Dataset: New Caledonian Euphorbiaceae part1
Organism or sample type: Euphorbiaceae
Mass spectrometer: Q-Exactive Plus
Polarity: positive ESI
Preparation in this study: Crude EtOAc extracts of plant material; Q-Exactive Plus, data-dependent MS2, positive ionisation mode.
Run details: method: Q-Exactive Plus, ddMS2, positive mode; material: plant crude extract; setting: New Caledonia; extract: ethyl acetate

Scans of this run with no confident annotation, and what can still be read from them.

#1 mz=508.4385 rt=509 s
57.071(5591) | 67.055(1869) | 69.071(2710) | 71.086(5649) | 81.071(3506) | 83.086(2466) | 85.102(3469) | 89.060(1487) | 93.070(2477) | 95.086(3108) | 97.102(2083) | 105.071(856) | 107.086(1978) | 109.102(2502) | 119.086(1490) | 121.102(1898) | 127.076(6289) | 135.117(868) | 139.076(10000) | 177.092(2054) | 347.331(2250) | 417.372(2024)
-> Fragments with one fitting formula: 127.076 C7H11O2+, 119.086 C9H11+, 109.102 C8H13+, 107.086 C8H11+, 105.071 C8H9+, 97.102 C7H13+, 95.086 C7H11+, 93.070 C7H9+, 89.060 C4H9O2+, 85.102 C6H13+, 83.086 C6H11+, 81.071 C6H9+, 71.086 C5H11+, 69.071 C5H9+, 67.055 C5H7+, 57.071 C4H9+.

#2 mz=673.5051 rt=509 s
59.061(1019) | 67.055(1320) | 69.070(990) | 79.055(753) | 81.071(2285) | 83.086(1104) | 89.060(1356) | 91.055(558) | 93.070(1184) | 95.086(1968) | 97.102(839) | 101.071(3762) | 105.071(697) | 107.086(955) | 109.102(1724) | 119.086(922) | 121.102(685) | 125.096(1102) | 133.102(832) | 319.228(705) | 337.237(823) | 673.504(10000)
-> Fragments with one fitting formula: 119.086 C9H11+, 109.102 C8H13+, 107.086 C8H11+, 105.071 C8H9+, 101.071 C4H9N2O+, 97.102 C7H13+, 95.086 C7H11+, 93.070 C7H9+, 91.055 C7H7+, 89.060 C4H9O2+, 83.086 C6H11+, 81.071 C6H9+, 79.055 C6H7+, 69.070 C5H9+, 67.055 C5H7+, 59.061 C2H7N2+.

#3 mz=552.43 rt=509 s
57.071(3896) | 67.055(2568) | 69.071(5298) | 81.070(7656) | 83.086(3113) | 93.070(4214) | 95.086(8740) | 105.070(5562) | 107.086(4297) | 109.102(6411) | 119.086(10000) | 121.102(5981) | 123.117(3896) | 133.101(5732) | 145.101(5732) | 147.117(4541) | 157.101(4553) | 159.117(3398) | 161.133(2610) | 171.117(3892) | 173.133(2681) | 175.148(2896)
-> Fragments with one fitting formula: 173.133 C13H17+, 171.117 C13H15+, 161.133 C12H17+, 159.117 C12H15+, 157.101 C12H13+, 147.117 C11H15+, 145.101 C11H13+, 123.117 C9H15+, 119.086 C9H11+, 109.102 C8H13+, 107.086 C8H11+, 105.070 C8H9+, 95.086 C7H11+, 93.070 C7H9+, 83.086 C6H11+, 81.070 C6H9+, 69.071 C5H9+, 67.055 C5H7+, 57.071 C4H9+.

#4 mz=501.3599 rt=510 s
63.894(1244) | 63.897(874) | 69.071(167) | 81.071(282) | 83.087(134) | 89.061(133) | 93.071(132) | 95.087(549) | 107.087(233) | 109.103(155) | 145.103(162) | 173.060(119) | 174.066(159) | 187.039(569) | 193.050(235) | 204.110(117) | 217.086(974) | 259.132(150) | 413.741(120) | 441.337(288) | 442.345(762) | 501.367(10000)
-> Fragments with one fitting formula: 93.071 C7H9+, 83.087 C6H11+.

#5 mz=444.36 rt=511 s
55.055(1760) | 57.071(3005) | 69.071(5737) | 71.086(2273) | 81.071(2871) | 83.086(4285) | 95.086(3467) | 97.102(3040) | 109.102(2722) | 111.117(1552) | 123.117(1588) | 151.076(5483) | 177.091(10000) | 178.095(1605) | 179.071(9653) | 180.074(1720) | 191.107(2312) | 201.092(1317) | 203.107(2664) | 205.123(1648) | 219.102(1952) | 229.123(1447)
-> Fragments with one fitting formula: 123.117 C9H15+, 111.117 C8H15+, 109.102 C8H13+, 97.102 C7H13+, 95.086 C7H11+, 83.086 C6H11+, 81.071 C6H9+, 71.086 C5H11+, 69.071 C5H9+, 57.071 C4H9+, 55.055 C4H7+.

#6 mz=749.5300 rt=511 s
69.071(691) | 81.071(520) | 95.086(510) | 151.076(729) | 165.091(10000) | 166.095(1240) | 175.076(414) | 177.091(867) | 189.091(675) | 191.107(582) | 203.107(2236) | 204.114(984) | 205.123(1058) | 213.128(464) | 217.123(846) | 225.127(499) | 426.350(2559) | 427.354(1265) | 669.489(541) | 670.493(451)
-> Fragments with one fitting formula: 95.086 C7H11+, 81.071 C6H9+, 69.071 C5H9+.

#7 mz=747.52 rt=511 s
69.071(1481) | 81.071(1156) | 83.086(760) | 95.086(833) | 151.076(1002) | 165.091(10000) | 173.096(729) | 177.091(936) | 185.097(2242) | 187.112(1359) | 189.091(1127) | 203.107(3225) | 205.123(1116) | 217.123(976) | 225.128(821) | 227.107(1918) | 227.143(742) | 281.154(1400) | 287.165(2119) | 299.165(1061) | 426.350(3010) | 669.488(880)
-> Fragments with one fitting formula: 95.086 C7H11+, 83.086 C6H11+, 81.071 C6H9+, 69.071 C5H9+.

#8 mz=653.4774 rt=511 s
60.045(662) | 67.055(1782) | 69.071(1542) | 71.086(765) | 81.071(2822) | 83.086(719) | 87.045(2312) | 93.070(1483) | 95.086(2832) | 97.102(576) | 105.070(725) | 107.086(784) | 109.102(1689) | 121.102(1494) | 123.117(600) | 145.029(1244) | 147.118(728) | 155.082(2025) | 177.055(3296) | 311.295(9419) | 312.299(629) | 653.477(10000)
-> Fragments with one fitting formula: 155.082 C7H11N2O2+, 147.118 C11H15+, 123.117 C9H15+, 109.102 C8H13+, 107.086 C8H11+, 105.070 C8H9+, 97.102 C7H13+, 95.086 C7H11+, 93.070 C7H9+, 87.045 C4H7O2+, 83.086 C6H11+, 81.071 C6H9+, 71.086 C5H11+, 69.071 C5H9+, 67.055 C5H7+, 60.045 C2H6NO+.

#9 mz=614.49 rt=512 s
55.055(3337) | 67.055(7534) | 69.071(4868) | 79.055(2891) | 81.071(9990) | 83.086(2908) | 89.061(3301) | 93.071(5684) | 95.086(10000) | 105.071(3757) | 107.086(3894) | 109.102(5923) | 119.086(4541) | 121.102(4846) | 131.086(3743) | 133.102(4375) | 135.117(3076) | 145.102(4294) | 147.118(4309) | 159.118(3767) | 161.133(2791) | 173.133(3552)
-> Fragments with one fitting formula: 173.133 C13H17+, 161.133 C12H17+, 159.118 C12H15+, 147.118 C11H15+, 145.102 C11H13+, 131.086 C10H11+, 119.086 C9H11+, 109.102 C8H13+, 107.086 C8H11+, 105.071 C8H9+, 95.086 C7H11+, 93.071 C7H9+, 89.061 C4H9O2+, 83.086 C6H11+, 81.071 C6H9+, 79.055 C6H7+, 69.071 C5H9+, 67.055 C5H7+, 55.055 C4H7+.

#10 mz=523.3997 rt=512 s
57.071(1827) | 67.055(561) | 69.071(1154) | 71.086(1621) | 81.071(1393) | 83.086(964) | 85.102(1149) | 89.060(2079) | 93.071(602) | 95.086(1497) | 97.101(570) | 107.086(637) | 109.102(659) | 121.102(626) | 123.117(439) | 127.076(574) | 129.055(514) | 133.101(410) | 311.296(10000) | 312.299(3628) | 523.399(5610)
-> Fragments with one fitting formula: 129.055 C6H9O3+, 127.076 C7H11O2+, 109.102 C8H13+, 107.086 C8H11+, 97.101 C7H13+, 95.086 C7H11+, 93.071 C7H9+, 89.060 C4H9O2+, 85.102 C6H13+, 83.086 C6H11+, 81.071 C6H9+, 71.086 C5H11+, 69.071 C5H9+, 67.055 C5H7+.

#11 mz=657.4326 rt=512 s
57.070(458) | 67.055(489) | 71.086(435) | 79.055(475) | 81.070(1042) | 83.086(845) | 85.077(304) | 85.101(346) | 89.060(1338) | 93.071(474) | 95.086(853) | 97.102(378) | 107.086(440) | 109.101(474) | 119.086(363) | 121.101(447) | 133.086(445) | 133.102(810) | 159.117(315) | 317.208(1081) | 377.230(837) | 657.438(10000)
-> Fragments with one fitting formula: 159.117 C12H15+, 119.086 C9H11+, 109.101 C8H13+, 107.086 C8H11+, 97.102 C7H13+, 95.086 C7H11+, 93.071 C7H9+, 89.060 C4H9O2+, 85.101 C6H13+, 85.077 C4H9N2+, 83.086 C6H11+, 81.070 C6H9+, 79.055 C6H7+, 71.086 C5H11+, 67.055 C5H7+, 57.070 C4H9+.

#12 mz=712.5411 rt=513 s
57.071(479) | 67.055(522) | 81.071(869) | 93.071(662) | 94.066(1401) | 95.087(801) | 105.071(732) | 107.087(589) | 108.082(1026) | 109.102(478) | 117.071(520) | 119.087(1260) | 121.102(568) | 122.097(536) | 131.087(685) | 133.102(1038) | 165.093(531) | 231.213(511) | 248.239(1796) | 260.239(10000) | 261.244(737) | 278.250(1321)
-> Fragments with one fitting formula: 131.087 C10H11+, 122.097 C8H12N+, 117.071 C9H9+, 108.082 C7H10N+, 107.087 C8H11+.

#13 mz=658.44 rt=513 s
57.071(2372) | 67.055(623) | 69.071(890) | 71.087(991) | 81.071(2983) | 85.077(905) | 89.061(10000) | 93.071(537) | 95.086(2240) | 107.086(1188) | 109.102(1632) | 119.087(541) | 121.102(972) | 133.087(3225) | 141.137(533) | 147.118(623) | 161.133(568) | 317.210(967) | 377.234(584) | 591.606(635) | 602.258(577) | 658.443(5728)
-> Fragments with one fitting formula: 161.133 C12H17+, 147.118 C11H15+, 119.087 C9H11+, 109.102 C8H13+, 107.086 C8H11+, 95.086 C7H11+, 89.061 C4H9O2+, 85.077 C4H9N2+, 81.071 C6H9+, 69.071 C5H9+, 67.055 C5H7+, 57.071 C4H9+.

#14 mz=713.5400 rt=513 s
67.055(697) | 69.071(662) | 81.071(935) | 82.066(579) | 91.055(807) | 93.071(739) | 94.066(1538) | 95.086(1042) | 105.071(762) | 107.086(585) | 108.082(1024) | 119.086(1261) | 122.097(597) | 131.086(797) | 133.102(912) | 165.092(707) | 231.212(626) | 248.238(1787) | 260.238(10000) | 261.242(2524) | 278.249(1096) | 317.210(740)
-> Tentatively the lipid HexCer 34:3;O3 (C40H73NO9, [M+H]+). What was isolated is the M+1 isotope of that ion. Estimated probability 0.65.

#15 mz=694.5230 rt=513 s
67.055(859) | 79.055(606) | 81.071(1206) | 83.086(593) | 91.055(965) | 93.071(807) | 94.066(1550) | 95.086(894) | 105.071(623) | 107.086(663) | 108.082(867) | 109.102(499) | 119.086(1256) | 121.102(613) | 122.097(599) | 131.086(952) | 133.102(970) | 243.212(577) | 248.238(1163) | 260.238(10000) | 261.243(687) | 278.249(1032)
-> Fragments with one fitting formula: 131.086 C10H11+, 122.097 C8H12N+, 119.086 C9H11+, 108.082 C7H10N+, 107.086 C8H11+, 105.071 C8H9+, 95.086 C7H11+, 94.066 C6H8N+, 93.071 C7H9+, 91.055 C7H7+, 83.086 C6H11+, 81.071 C6H9+, 79.055 C6H7+, 67.055 C5H7+.

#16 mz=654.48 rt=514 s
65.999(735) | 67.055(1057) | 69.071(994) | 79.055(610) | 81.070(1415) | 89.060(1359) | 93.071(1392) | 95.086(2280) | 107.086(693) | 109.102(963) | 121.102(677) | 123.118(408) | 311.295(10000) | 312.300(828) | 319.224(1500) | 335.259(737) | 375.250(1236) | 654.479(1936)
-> Tentative composition C39H66NaO6+.

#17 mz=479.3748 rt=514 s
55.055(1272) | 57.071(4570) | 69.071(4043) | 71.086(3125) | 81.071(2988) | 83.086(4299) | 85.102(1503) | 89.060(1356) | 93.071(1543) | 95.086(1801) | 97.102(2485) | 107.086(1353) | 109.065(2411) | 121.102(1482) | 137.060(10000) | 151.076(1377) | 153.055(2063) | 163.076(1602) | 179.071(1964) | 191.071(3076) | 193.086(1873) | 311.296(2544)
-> Fragments with one fitting formula: 109.065 C7H9O+, 107.086 C8H11+, 97.102 C7H13+, 95.086 C7H11+, 93.071 C7H9+, 89.060 C4H9O2+, 85.102 C6H13+, 83.086 C6H11+, 81.071 C6H9+, 71.086 C5H11+, 69.071 C5H9+, 57.071 C4H9+, 55.055 C4H7+.

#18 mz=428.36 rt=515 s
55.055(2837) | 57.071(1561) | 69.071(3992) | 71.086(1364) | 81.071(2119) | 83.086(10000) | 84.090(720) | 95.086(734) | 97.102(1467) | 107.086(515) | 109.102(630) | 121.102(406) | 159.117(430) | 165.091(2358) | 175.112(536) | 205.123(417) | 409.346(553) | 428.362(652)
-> Fragments with one fitting formula: 109.102 C8H13+, 107.086 C8H11+, 97.102 C7H13+, 95.086 C7H11+, 83.086 C6H11+, 81.071 C6H9+, 71.086 C5H11+, 69.071 C5H9+, 57.071 C4H9+, 55.055 C4H7+.

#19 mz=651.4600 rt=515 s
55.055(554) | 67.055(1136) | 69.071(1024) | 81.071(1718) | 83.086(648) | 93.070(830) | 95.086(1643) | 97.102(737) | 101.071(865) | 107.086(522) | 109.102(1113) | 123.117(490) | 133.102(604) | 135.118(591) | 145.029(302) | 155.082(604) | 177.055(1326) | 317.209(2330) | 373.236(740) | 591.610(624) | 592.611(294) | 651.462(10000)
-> Fragments with one fitting formula: 155.082 C7H11N2O2+, 123.117 C9H15+, 109.102 C8H13+, 107.086 C8H11+, 101.071 C4H9N2O+, 97.102 C7H13+, 95.086 C7H11+, 93.070 C7H9+, 83.086 C6H11+, 81.071 C6H9+, 69.071 C5H9+, 67.055 C5H7+, 55.055 C4H7+.

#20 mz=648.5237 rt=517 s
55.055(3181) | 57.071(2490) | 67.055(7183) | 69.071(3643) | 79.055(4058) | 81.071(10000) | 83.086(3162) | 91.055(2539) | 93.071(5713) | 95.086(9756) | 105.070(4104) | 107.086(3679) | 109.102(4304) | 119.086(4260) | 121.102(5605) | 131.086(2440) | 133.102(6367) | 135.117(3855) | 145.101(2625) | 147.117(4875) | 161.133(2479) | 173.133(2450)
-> Fragments with one fitting formula: 173.133 C13H17+, 161.133 C12H17+, 147.117 C11H15+, 145.101 C11H13+, 131.086 C10H11+, 119.086 C9H11+, 109.102 C8H13+, 107.086 C8H11+, 105.070 C8H9+, 95.086 C7H11+, 93.071 C7H9+, 91.055 C7H7+, 83.086 C6H11+, 81.071 C6H9+, 79.055 C6H7+, 69.071 C5H9+, 67.055 C5H7+, 57.071 C4H9+, 55.055 C4H7+.

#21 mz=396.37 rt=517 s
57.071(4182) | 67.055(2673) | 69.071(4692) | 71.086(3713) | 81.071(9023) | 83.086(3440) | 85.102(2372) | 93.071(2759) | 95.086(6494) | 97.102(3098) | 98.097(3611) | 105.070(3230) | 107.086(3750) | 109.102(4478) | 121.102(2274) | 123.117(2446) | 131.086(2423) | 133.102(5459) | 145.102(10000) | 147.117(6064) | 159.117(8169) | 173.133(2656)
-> Fragments with one fitting formula: 173.133 C13H17+, 159.117 C12H15+, 147.117 C11H15+, 145.102 C11H13+, 131.086 C10H11+, 123.117 C9H15+, 109.102 C8H13+, 107.086 C8H11+, 105.070 C8H9+, 98.097 C6H12N+, 97.102 C7H13+, 95.086 C7H11+, 93.071 C7H9+, 85.102 C6H13+, 83.086 C6H11+, 81.071 C6H9+, 71.086 C5H11+, 69.071 C5H9+, 67.055 C5H7+, 57.071 C4H9+.

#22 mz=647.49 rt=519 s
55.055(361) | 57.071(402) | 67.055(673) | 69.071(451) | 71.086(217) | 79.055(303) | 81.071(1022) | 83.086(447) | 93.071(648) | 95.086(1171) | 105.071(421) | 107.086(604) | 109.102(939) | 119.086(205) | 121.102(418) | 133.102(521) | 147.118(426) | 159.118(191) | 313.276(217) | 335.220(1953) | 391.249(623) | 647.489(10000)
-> Fragments with one fitting formula: 159.118 C12H15+, 119.086 C9H11+, 109.102 C8H13+, 107.086 C8H11+, 105.071 C8H9+, 95.086 C7H11+, 93.071 C7H9+, 83.086 C6H11+, 81.071 C6H9+, 79.055 C6H7+, 71.086 C5H11+, 67.055 C5H7+, 57.071 C4H9+.
